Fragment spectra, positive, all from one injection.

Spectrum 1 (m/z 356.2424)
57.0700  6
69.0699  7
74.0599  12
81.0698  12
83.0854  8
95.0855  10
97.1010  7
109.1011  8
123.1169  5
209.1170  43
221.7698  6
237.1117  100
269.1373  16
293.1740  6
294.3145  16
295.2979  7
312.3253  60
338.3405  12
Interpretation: Low-mass fragments fit 123.1169 C9H15+, 109.1011 C8H13+, 97.1010 C7H13+, 95.0855 C7H11+, 83.0854 C6H11+, 81.0698 C6H9+, 74.0599 C3H8NO+, 69.0699 C5H9+, 57.0700 C4H9+. RT = 11.4 min

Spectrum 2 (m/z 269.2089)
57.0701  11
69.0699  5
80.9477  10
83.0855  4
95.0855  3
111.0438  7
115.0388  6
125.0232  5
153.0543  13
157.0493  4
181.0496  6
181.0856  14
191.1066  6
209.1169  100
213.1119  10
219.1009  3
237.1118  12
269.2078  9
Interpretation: Low-mass fragments fit 111.0438 C6H7O2+, 57.0701 C4H9+. RT = 11.4 min

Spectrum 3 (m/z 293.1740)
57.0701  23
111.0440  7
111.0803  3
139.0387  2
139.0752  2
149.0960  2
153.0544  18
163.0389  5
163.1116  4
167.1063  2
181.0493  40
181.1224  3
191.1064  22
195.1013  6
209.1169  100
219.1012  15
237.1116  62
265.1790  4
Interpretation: C17H25O4+; most likely C17H24O4 as [M+H]+. No structure assigned. Confidence 0.83. RT = 11.4 min.
Fragment ions: 265.1790 C16H25O3+ | 237.1116 C13H17O4+ | 219.1012 C13H15O3+ | 209.1169 C12H17O3+ | 195.1013 C11H15O3+ | 191.1064 C12H15O2+ | 181.0493 C9H9O4+ | 163.1116 C11H15O+ | 163.0389 C9H7O3+ | 153.0544 C8H9O3+ | 111.0440 C6H7O2+ | 57.0701 C4H9+

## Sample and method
Source: Bacteroides thetaiotaomicron
Study design: Gut bacterium Bacteroides thetaiotaomicron was grown with alkyne-labelled palmitic acid to trace its sphingolipids to mouse host tissues. Wild-type and a sphingolipid-null mutant were compared for lipid transfer and effects on skin. These runs are bacterial culture MS analyses with isotope-labelled and alkyne-labelled precursors.
Strain: VPI-5482
Method: positive mode, data-dependent MS2
Treatment: alkyne palmitic acid
Genotype: wild type
Dataset: Labeled B. thetaiotaomicron sphingolipids and host systems
